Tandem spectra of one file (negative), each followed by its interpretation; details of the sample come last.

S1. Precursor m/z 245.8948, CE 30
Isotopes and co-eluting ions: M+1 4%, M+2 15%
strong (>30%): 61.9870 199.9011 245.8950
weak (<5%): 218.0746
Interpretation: Reads as inorganic or metal-containing ion. It comes off at 746 s.

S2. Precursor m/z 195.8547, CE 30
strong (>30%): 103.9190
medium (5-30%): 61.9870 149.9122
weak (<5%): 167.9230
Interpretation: Reads as inorganic or metal-containing ion. The spectrum may be mixed. It comes off at 746 s.

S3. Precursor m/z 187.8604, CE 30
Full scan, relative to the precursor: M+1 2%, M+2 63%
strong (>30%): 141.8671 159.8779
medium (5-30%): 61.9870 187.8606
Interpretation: Reads as inorganic or metal-containing ion. It comes off at 747 s.

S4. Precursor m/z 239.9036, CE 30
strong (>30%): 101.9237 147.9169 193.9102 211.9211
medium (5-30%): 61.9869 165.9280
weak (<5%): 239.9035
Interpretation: Reads as inorganic or metal-containing ion. It comes off at 747 s.

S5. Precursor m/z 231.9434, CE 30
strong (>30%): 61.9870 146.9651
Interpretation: Reads as salt cluster ion (N3O9Na2-). It comes off at 747 s.

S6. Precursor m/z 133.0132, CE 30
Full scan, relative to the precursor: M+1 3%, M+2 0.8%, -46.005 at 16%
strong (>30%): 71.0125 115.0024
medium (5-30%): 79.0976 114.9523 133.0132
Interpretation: Best ion formula, uncertain: C4H5O5-. It comes off at 747 s.
Peak assignments: 71.0125: C3H3O2- (CH2O3 lost) | 115.0024: C4H3O4- (H2O lost) | 133.0132: C4H5O5- (precursor)

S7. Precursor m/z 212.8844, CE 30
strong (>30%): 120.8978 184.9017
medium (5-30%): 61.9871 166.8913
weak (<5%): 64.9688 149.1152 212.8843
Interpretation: Reads as inorganic or metal-containing ion. It comes off at 747 s.

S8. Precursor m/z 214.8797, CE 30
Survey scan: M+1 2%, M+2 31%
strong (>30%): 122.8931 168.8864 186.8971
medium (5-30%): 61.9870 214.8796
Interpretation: Reads as inorganic or metal-containing ion. It comes off at 748 s.

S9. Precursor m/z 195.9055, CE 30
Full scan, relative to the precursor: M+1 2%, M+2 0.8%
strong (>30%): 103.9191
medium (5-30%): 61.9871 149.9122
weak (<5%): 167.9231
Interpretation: Reads as inorganic or metal-containing ion. It comes off at 748 s.

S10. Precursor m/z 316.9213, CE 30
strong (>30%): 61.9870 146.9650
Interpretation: Reads as inorganic or metal-containing ion. It comes off at 748 s.

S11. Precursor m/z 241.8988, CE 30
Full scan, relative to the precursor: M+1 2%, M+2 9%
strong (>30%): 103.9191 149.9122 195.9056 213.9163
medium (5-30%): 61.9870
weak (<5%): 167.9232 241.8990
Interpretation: Reads as inorganic or metal-containing ion. It comes off at 748 s.

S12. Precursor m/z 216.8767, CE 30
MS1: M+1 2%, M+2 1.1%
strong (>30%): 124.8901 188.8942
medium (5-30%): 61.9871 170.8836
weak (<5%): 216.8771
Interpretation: Reads as inorganic or metal-containing ion. It comes off at 749 s.

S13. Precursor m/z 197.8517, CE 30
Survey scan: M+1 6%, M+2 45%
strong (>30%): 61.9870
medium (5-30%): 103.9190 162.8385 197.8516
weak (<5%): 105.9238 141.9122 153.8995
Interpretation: Reads as inorganic or metal-containing ion. It comes off at 749 s.

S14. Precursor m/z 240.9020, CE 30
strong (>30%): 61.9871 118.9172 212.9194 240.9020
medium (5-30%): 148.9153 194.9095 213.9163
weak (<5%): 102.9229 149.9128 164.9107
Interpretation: Reads as inorganic or metal-containing ion. It comes off at 749 s.

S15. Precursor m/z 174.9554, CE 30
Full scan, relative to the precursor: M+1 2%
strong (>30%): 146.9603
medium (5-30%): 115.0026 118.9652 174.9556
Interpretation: Reads as inorganic or metal-containing ion. It comes off at 750 s.

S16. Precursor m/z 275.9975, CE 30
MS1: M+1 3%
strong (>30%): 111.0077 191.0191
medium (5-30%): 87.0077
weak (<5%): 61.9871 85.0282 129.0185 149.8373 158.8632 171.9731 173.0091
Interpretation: By mass alone: 111.0077 C5H3O3-, 87.0077 C3H3O3-. It comes off at 750 s.

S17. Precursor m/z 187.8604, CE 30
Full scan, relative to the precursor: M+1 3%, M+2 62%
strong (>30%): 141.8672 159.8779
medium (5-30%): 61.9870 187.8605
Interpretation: Reads as inorganic or metal-containing ion. It comes off at 750 s.

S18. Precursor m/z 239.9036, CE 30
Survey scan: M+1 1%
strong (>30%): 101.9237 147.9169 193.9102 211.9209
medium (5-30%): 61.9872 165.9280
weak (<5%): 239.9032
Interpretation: Reads as inorganic or metal-containing ion. It comes off at 750 s.

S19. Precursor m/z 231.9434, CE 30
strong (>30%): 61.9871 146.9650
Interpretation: Reads as inorganic or metal-containing ion. It comes off at 751 s.

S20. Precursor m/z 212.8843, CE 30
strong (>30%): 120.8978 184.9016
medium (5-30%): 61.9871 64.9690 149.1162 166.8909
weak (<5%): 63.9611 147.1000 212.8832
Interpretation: Reads as inorganic or metal-containing ion. It comes off at 751 s.

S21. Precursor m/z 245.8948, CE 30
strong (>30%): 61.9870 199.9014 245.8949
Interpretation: Reads as inorganic or metal-containing ion. This scan alone may not settle the call. It comes off at 751 s.

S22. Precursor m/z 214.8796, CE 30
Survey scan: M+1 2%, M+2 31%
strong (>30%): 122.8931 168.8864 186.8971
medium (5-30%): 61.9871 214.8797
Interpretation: Reads as inorganic or metal-containing ion. It comes off at 751 s.

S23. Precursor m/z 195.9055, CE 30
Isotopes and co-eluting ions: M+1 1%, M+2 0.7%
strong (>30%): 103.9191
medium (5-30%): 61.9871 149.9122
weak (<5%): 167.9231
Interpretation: Reads as inorganic or metal-containing ion. It comes off at 751 s.

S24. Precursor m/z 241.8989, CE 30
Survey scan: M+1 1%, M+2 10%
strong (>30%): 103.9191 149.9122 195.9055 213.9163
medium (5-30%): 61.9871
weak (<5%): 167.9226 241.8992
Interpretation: Reads as inorganic or metal-containing ion. It comes off at 752 s.

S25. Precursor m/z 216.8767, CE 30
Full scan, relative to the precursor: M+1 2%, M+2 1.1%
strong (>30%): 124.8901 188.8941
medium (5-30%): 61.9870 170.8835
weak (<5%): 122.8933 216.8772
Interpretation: Reads as inorganic or metal-containing ion. It comes off at 752 s.

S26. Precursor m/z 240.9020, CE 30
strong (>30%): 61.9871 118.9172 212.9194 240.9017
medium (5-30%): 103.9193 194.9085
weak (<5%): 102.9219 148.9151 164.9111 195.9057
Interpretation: Reads as inorganic or metal-containing ion. It comes off at 753 s.

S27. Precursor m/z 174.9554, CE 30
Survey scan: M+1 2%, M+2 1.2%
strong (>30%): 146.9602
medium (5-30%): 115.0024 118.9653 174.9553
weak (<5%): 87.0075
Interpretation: Reads as inorganic or metal-containing ion. It comes off at 753 s.

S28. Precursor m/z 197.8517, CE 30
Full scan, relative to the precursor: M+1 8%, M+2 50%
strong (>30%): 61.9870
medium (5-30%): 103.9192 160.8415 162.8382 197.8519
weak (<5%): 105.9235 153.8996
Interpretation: Reads as inorganic or metal-containing ion. It comes off at 753 s.

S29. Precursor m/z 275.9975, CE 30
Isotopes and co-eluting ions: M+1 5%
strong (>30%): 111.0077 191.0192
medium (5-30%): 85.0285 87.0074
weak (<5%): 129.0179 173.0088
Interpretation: By mass alone: 111.0077 C5H3O3-, 87.0074 C3H3O3-. It comes off at 753 s.

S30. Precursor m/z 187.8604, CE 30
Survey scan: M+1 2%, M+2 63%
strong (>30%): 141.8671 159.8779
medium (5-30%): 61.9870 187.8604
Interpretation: Reads as inorganic or metal-containing ion. It comes off at 753 s.

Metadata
Organism: Arabidopsis thaliana
Mass spectrometer: Thermo Q Exactive HF hybrid Orbitrap
Material: plant tissue
Method: HILIC amide, negative mode
Study: Arabidopsis Nit1 knockout metabolomics
Repository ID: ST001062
